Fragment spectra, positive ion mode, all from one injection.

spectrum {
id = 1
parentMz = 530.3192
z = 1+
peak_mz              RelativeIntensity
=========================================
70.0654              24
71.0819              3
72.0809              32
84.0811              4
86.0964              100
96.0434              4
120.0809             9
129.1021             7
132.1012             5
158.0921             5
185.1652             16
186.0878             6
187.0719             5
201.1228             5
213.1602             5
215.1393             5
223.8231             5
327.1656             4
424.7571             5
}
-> C24H44N5O8+; most likely C24H43N5O8 as [M+H]+. No structure assigned. tR 3.0 min.
Peaks:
- 327.1656 C14H23N4O5+
- 215.1393 C10H19N2O3+
- 213.1602 C11H21N2O2+
- 201.1228 C9H17N2O3+
- 187.0719 C7H11N2O4+
- 186.0878 C7H12N3O3+
- 185.1652 C10H21N2O+
- 158.0921 C6H12N3O2+
- 132.1012 C6H14NO2+
- 129.1021 C6H13N2O+
- 120.0809 C8H10N+
- 86.0964 C5H12N+
- 84.0811 C5H10N+
- 72.0809 C4H10N+
- 70.0654 C4H8N+

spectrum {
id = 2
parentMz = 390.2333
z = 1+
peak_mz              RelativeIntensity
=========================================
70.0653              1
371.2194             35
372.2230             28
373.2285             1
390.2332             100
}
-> [M+Na]+ of C21H34O5; best candidate, uncertain: Arbaprostil, CCCCCC(C)(O)C=CC1C(O)CC(=O)C1CC=CCCCC(=O)O. Likely class: Fatty Acyls. The selected precursor is its M+1 isotope peak. tR 3.3 min.

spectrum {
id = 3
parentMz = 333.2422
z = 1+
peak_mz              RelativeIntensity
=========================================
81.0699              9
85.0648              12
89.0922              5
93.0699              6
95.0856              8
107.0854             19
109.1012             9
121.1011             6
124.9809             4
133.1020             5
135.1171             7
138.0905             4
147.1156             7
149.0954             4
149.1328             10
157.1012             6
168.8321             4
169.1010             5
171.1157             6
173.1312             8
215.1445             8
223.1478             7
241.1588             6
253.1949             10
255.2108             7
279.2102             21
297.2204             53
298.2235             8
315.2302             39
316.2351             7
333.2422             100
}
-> Tentatively Alfaxalone, CC(=O)C1CCC2C3CCC4CC(O)CCC4(C)C3C(=O)CC12C or a related isomer (C21H32O3, [M+H]+). tR 3.3 min.
Possible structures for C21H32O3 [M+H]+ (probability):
- Alfaxalone, CC(=O)C1CCC2C3CCC4CC(O)CCC4(C)C3C(=O)CC12C, p=0.46
- CC(=O)C1CCC2C3CCC4CC(O)CCC4(C)C3C3OC3C12C, p=0.07
- CC(=O)C1CCC2C3CCC4CC(O)CCC4(C)C34OC4CC12C, p=0.05
- CC1OC2C(=O)C3C(CCC4CC(O)CCC43C)C3CCC1C23C, p=0.05
- CC(=O)C1CCC2C3CCC4CCC(O)CC4(C)C3C(=O)CC12C, p=0.05
- none of these, p=0.32
Peaks:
- 333.2422 precursor
- 297.2204 C21H29O+
- 279.2102 C21H27+
- 255.2108 C19H27+
- 253.1949 C19H25+
- 169.1010 C13H13+
- 157.1012 C12H13+
- 149.1328 C11H17+
- 149.0954 C10H13O+
- 135.1171 C10H15+
- 133.1020 C10H13+
- 121.1011 C9H13+
- 109.1012 C8H13+
- 107.0854 C8H11+
- 95.0856 C7H11+
- 93.0699 C7H9+
- 85.0648 C5H9O+
- 81.0699 C6H9+

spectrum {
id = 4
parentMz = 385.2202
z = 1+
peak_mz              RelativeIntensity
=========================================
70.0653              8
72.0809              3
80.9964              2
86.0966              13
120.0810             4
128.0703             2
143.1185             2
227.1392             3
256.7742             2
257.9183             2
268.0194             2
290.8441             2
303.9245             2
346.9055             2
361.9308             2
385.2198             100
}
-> Fragments with one fitting formula: 143.1185 C7H15N2O+, 120.0810 C8H10N+, 86.0966 C5H12N+, 72.0809 C4H10N+, 70.0653 C4H8N+. No confident formula. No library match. tR 3.1 min.

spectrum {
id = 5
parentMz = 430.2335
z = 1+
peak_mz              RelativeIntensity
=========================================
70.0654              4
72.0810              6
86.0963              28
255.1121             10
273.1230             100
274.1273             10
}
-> Fragments with one fitting formula: 86.0963 C5H12N+, 72.0810 C4H10N+. No confident formula. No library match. tR 3.2 min.

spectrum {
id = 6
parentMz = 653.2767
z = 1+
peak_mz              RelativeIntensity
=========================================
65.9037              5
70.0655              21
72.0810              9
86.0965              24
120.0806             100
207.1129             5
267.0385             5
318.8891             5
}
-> Composition C28H41N6O12+; not identified further. This scan alone may not settle the call. tR 3.0 min.
Peaks:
- 207.1129 C11H15N2O2+
- 120.0806 C8H10N+
- 86.0965 C5H12N+
- 72.0810 C4H10N+
- 70.0655 C4H8N+

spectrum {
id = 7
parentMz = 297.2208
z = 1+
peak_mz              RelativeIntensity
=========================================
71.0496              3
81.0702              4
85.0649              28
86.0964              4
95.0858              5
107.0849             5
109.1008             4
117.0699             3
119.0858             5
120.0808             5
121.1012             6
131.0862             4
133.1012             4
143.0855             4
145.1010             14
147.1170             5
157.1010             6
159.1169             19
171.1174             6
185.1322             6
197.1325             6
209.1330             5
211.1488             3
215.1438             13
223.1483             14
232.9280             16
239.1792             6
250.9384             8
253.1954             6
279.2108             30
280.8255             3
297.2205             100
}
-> Precursor loses H2O to 279.2108. Fragments with one fitting formula: 171.1174 C13H15+, 159.1169 C12H15+, 157.1010 C12H13+, 147.1170 C11H15+, 145.1010 C11H13+, 143.0855 C11H11+, 133.1012 C10H13+, 131.0862 C10H11+, 121.1012 C9H13+, 119.0858 C9H11+, 117.0699 C9H9+, 109.1008 C8H13+, 107.0849 C8H11+, 95.0858 C7H11+, 86.0964 C5H12N+, 85.0649 C5H9O+, 81.0702 C6H9+, 71.0496 C4H7O+. No confident formula. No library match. tR 3.3 min.

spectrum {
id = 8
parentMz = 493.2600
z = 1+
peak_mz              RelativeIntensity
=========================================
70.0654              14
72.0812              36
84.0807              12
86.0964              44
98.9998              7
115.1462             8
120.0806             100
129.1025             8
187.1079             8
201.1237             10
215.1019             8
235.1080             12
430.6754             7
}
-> Fragments with one fitting formula: 129.1025 C6H13N2O+, 120.0806 C8H10N+, 86.0964 C5H12N+, 84.0807 C5H10N+, 72.0812 C4H10N+, 70.0654 C4H8N+. Ranked ion formulas (unconfirmed): C18H41N2O13+ (score 0.12, explains 85%). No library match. tR 3.3 min.

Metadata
Source: Rattus norvegicus
Mass spectrometer: Q Exactive
Study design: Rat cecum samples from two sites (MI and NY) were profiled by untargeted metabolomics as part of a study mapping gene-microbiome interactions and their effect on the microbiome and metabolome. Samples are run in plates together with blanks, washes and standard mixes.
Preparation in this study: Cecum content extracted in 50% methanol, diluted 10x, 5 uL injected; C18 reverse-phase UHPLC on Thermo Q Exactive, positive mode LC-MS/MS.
Sample metadata: extract: 50% MeOH; setting: site NY; material: cecum; method: C18 reverse phase, positive mode, Q Exactive
Title: CMI - SEED - Cecum Metabolomics
